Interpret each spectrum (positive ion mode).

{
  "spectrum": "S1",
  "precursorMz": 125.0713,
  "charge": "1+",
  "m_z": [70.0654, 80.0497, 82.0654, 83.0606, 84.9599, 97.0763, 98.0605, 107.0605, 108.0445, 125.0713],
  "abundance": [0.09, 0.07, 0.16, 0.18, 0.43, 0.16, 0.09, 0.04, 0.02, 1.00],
  "assignment": ["C4H8N+", "C5H6N+", "C5H8N+", "C4H7N2+", "", "C5H9N2+", "C5H8NO+", "C6H7N2+", "C6H6NO+", "C6H9N2O+ precursor"]
}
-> Ion C6H9N2O+, likely [M+H]+ of C6H8N2O; structure open. Confidence 0.75. Retention time: 0.6 min.

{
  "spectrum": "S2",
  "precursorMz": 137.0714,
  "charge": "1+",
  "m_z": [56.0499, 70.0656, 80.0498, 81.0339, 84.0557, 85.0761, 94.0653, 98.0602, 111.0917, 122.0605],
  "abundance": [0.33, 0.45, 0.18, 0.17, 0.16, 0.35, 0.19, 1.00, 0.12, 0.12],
  "assignment": ["C3H6N+", "C4H8N+", "C5H6N+", "C5H5O+", "", "", "C6H8N+", "C5H8NO+", "", ""]
}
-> Best ion formula, uncertain: C7H9N2O+. Confidence 0.72. Retention time: 0.6 min.

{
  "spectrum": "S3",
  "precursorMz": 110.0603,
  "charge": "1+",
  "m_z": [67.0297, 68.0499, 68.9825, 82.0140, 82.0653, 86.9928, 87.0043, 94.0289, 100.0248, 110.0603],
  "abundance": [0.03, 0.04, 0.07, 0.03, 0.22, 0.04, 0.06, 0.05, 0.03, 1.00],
  "assignment": ["", "C4H6N+", "", "", "C5H8N+", "", "", "C5H4NO+", "", "C6H8NO+ precursor"]
}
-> Ion C6H8NO+, likely [M+H]+ of C6H7NO; structure open. Confidence 0.77. Retention time: 0.6 min.

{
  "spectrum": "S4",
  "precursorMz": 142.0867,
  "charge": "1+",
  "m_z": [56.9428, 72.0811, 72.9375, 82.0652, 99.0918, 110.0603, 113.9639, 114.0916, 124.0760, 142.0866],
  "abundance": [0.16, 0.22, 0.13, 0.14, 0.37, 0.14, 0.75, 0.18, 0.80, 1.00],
  "assignment": ["", "C4H10N+", "", "C5H8N+", "", "C6H8NO+", "", "C6H12NO+", "C7H10NO+", "C7H12NO2+ precursor"]
}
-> Ion C7H12NO2+, likely [M+H]+ of C7H11NO2; structure open. Confidence 0.88. Retention time: 0.6 min.

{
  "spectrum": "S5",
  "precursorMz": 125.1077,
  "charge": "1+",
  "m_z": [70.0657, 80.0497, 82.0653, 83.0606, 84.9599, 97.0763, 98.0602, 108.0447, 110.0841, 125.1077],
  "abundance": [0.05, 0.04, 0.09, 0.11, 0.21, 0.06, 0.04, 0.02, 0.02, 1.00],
  "assignment": ["C4H8N+", "C5H6N+", "C5H8N+", "C4H7N2+", "", "C5H9N2+", "", "", "", "C7H13N2+ precursor"]
}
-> Best ion formula, uncertain: C7H13N2+. Confidence 0.61. Retention time: 0.6 min.

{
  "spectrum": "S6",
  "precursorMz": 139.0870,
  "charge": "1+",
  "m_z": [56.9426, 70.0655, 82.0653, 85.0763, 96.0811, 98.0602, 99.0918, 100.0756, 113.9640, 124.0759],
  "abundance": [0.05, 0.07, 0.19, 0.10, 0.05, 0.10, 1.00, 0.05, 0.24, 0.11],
  "assignment": ["", "C4H8N+", "C5H8N+", "C4H9N2+", "C6H10N+", "C5H8NO+", "", "C5H10NO+", "", ""]
}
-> Best ion formula, uncertain: C7H11N2O+. Confidence 0.55. Retention time: 0.6 min.

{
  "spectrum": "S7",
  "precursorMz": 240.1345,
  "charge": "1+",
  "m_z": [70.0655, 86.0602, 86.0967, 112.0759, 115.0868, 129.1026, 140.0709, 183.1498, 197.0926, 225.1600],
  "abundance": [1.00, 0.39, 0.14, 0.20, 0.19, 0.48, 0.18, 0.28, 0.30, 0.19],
  "assignment": ["C4H8N+", "C4H8NO+", "C5H12N+", "C6H10NO+", "C5H11N2O+", "C6H13N2O+", "C7H10NO2+", "", "C9H13N2O3+", ""]
}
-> Ion C11H18N3O3+, likely [M+H]+ of C11H17N3O3; structure open. Likely class: Carboxylic acids and derivatives. This scan alone may not settle the call. Confidence 0.84. Retention time: 0.6 min.

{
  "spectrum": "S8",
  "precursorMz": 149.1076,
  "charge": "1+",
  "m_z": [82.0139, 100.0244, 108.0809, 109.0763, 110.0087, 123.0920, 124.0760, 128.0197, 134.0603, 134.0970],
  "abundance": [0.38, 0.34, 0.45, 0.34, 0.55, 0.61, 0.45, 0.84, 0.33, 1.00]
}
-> Composition C9H13N2+; not identified further. This scan alone may not settle the call. Much of the strong signal is not assigned to this ion. Retention time: 0.6 min.

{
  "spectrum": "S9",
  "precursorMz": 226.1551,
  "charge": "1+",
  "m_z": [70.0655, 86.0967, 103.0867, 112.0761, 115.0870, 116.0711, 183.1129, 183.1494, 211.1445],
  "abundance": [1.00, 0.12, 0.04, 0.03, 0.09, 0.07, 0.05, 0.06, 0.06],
  "assignment": ["C4H8N+", "C5H12N+", "", "", "C5H11N2O+", "C5H10NO2+", "C9H15N2O2+", "C10H19N2O+", ""]
}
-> Best ion formula, uncertain: C11H20N3O2+. Confidence 0.61. Retention time: 0.6 min.

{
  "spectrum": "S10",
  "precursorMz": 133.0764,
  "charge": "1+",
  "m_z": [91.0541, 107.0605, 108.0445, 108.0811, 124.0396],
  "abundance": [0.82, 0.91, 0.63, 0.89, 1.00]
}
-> Best ion formula, uncertain: C8H9N2+. Much of the strong signal is not assigned to this ion. Retention time: 0.6 min.

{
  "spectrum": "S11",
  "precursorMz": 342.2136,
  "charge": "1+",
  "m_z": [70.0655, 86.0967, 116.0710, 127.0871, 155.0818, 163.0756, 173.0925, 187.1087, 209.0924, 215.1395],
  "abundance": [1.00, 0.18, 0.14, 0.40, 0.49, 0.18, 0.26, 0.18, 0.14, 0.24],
  "assignment": ["C4H8N+", "C5H12N+", "C5H10NO2+", "C6H11N2O+", "C7H11N2O2+", "C10H11O2+", "C7H13N2O3+", "C8H15N2O3+", "C10H13N2O3+", "C10H19N2O3+"]
}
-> Ion C15H28N5O4+, likely [M+H]+ of C15H27N5O4; structure open. Confidence 0.87. Retention time: 0.7 min.

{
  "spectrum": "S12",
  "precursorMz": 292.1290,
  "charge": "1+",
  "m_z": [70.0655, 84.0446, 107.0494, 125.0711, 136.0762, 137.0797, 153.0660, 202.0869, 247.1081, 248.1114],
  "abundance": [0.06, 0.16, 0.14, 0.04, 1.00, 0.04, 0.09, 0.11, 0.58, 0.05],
  "assignment": ["C4H8N+", "C4H6NO+", "C7H7O+", "C6H9N2O+", "C8H10NO+", "", "C7H9N2O2+", "C12H12NO2+", "C13H15N2O3+", ""]
}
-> Best ion formula, uncertain: C14H18N3O4+. Confidence 0.76. Retention time: 0.7 min.

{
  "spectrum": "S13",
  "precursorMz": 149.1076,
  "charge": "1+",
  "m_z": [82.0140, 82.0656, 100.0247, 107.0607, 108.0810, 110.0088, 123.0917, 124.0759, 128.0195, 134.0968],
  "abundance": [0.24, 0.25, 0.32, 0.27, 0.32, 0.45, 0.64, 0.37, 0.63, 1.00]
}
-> Composition C9H13N2+; not identified further. This scan alone may not settle the call. Retention time: 0.7 min.

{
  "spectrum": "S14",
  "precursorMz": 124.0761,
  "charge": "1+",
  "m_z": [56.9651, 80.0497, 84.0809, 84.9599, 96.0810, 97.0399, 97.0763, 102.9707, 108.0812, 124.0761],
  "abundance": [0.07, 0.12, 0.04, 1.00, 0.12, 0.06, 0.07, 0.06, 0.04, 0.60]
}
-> Best ion formula, uncertain: C7H10NO+. This ion alone may not settle the call. Much of the strong signal is not assigned to this ion. Retention time: 0.7 min.

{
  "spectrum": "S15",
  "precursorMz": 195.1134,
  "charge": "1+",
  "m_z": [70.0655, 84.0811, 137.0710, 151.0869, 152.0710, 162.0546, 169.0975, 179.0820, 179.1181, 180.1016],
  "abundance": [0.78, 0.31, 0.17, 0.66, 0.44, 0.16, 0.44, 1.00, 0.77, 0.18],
  "assignment": ["C4H8N+", "C5H10N+", "C7H9N2O+", "C8H11N2O+", "C8H10NO2+", "", "C8H13N2O2+", "C9H11N2O2+", "", ""]
}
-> Best ion formula, uncertain: C10H15N2O2+. This scan alone may not settle the call. Confidence 0.74. Retention time: 0.7 min.
Candidates for C10H14N2O2 [M+H]+, with the chance of each: O=C1C2CCCN2C(=O)C2CCCN12, p=17% | other, p=83%

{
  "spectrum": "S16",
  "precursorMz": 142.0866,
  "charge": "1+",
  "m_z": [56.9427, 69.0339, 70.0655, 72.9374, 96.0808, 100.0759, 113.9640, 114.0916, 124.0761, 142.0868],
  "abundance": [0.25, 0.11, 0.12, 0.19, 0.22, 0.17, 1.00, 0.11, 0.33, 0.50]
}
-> Ion C7H12NO2+, likely [M+H]+ of C7H11NO2; structure open. Retention time: 0.7 min.

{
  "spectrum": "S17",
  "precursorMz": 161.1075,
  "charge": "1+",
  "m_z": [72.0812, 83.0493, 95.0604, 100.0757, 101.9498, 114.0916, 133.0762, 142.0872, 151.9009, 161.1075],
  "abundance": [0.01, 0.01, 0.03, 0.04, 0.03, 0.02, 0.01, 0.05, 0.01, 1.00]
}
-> Composition C10H13N2+; not identified further. This scan alone may not settle the call. Retention time: 0.7 min.

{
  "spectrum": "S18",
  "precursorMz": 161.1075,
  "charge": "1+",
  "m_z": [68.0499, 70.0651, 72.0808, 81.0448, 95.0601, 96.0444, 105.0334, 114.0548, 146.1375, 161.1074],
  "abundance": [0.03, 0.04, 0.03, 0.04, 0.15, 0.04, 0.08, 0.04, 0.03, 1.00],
  "assignment": ["C4H6N+", "C4H8N+", "C4H10N+", "C4H5N2+", "C5H7N2+", "", "", "", "", "C10H13N2+ precursor"]
}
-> Ion C10H13N2+, likely [M+H]+ of C10H12N2; structure open. Confidence 0.86. Retention time: 0.7 min.

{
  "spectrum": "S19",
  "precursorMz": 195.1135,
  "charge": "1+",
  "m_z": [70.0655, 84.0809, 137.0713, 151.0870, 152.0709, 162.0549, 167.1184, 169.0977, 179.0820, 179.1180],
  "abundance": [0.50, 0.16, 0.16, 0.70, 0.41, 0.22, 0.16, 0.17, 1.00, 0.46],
  "assignment": ["C4H8N+", "C5H10N+", "C7H9N2O+", "C8H11N2O+", "C8H10NO2+", "", "C9H15N2O+", "C8H13N2O2+", "C9H11N2O2+", ""]
}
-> Best ion formula, uncertain: C10H15N2O2+. This scan alone may not settle the call. Confidence 0.73. Retention time: 0.7 min.
Candidates for C10H14N2O2 [M+H]+, with the chance of each: O=C1C2CCCN2C(=O)C2CCCN12, p=17% | other, p=83%

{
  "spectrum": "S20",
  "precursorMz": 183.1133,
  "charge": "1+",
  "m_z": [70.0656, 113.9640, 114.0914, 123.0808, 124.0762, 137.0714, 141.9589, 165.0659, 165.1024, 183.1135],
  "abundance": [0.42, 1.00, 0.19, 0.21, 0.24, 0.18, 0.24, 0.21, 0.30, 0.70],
  "assignment": ["C4H8N+", "", "C6H12NO+", "", "C7H10NO+", "C7H9N2O+", "", "", "C9H13N2O+", "C9H15N2O2+ precursor"]
}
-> Best ion formula, uncertain: C9H15N2O2+. This scan alone may not settle the call. Confidence 0.85. Retention time: 0.7 min.

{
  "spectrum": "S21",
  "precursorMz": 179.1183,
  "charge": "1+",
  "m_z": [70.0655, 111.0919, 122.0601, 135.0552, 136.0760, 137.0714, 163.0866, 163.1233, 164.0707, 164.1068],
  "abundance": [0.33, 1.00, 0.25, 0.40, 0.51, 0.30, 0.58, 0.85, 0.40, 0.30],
  "assignment": ["C4H8N+", "C6H11N2+", "C7H8NO+", "C7H7N2O+", "C8H10NO+", "C7H9N2O+", "C9H11N2O+", "", "", ""]
}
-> Best ion formula, uncertain: C10H15N2O+. May be an in-source fragment. Confidence 0.76. Retention time: 0.7 min.

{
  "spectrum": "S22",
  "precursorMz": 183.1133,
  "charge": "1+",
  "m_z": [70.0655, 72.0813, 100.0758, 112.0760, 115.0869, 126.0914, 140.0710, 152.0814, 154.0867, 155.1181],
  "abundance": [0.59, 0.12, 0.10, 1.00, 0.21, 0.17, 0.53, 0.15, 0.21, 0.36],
  "assignment": ["C4H8N+", "C4H10N+", "C5H10NO+", "C6H10NO+", "C5H11N2O+", "C7H12NO+", "C7H10NO2+", "", "C8H12NO2+", "C8H15N2O+"]
}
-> Best ion formula, uncertain: C9H15N2O2+. Confidence 0.76. Retention time: 0.7 min.

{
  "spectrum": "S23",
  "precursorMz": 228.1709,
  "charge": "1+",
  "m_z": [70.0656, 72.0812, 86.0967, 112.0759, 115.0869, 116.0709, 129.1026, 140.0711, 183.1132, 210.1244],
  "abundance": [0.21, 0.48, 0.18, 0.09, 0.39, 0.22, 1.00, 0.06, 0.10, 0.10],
  "assignment": ["C4H8N+", "C4H10N+", "C5H12N+", "C6H10NO+", "C5H11N2O+", "C5H10NO2+", "C6H13N2O+", "C7H10NO2+", "C9H15N2O2+", ""]
}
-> Best ion formula, uncertain: C11H22N3O2+. Likely class: Carboxylic acids and derivatives. Confidence 0.87. Retention time: 0.7 min.

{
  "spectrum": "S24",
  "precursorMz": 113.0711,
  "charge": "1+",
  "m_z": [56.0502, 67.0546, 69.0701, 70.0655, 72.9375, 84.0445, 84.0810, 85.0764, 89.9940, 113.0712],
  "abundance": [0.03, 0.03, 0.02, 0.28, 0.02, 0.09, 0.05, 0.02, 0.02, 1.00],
  "assignment": ["C3H6N+", "", "", "C4H8N+", "", "C4H6NO+", "", "C4H9N2+", "", "C5H9N2O+ precursor"]
}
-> Ion C5H9N2O+, likely [M+H]+ of C5H8N2O; structure open. Confidence 0.90. Retention time: 0.7 min.
Candidates for C5H8N2O [M+H]+, with the chance of each: 4-methyl-5,6-dihydro-1H-pyrimidin-2-one, CC1=NC(=O)NCC1, p=12% | other, p=88%

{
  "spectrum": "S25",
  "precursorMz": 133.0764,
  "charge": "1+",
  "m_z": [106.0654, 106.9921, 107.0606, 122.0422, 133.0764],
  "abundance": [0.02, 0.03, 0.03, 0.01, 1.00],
  "assignment": ["C7H8N+", "", "C6H7N2+", "", "C8H9N2+ precursor"]
}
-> Ion C8H9N2+, likely [M+H]+ of C8H8N2; structure open. Confidence 0.87. Retention time: 0.7 min.
Candidates for C8H8N2 [M+H]+, with the chance of each: 6-methyl-7H-cyclopenta[d]pyrimidine, CC1=Cc2cncnc2C1, p=9% | 3-methylidene-2H-imidazo[1,2-a]pyridine, C=C1CN=C2C=CC=CN12, p=8% | 7-methyl-4H-azepine-4-carbonitrile, CC1=NC=CC(C#N)C=C1, p=8% | 2-(6-methylidene-1H-pyridin-2-yl)acetonitrile, C=C1C=CC=C(CC#N)N1, p=7% | other, p=68%

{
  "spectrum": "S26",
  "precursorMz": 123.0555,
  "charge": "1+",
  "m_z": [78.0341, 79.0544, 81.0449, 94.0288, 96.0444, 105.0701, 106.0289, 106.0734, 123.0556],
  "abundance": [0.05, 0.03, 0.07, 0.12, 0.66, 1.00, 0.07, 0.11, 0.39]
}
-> Ion C6H7N2O+, likely [M+H]+ of C6H6N2O; structure open. Retention time: 0.7 min.

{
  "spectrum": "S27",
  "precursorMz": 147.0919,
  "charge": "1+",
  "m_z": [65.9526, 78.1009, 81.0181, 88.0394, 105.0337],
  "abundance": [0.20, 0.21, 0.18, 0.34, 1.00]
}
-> Best ion formula, uncertain: C9H11N2+. Much of the strong signal is not assigned to this ion. Retention time: 0.8 min.

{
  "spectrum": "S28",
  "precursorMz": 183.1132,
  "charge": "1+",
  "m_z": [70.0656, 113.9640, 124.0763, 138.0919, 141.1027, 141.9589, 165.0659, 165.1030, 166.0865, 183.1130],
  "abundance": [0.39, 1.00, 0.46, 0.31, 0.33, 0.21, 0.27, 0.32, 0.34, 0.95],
  "assignment": ["C4H8N+", "", "C7H10NO+", "C8H12NO+", "C7H13N2O+", "", "", "C9H13N2O+", "C9H12NO2+", "C9H15N2O2+ precursor"]
}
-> Best ion formula, uncertain: C9H15N2O2+. This scan alone may not settle the call. Confidence 0.85. Retention time: 0.8 min.

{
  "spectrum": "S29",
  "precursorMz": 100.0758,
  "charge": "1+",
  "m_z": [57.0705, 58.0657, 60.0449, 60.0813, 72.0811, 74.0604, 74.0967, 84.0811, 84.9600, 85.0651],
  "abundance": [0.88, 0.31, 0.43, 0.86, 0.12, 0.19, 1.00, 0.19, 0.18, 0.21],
  "assignment": ["C4H9+", "C3H8N+", "C2H6NO+", "", "C4H10N+", "C3H8NO+", "", "", "", ""]
}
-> Composition C5H10NO+; not identified further. Confidence 0.99. Retention time: 0.8 min.
Candidates, with the chance of each: Butyl isocyanate, CCCCN=C=O as [M+H]+, p=8% | Cyclopentenone, O=C1C=CCC1 as [M+NH4]+, p=4% | other, p=88%

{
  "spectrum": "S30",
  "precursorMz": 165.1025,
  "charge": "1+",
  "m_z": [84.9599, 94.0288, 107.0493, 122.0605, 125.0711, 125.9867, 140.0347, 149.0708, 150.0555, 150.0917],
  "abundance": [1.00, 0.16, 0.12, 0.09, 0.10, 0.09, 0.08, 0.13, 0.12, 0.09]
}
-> Best ion formula, uncertain: C9H13N2O+. Much of the strong signal is not assigned to this ion. Retention time: 0.8 min.

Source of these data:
Species: Homo sapiens
MS platform: Q Exactive
This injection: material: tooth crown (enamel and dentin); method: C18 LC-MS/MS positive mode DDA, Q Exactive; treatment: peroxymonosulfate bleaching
Project: phase 3 300 human teeth samples
Keywords: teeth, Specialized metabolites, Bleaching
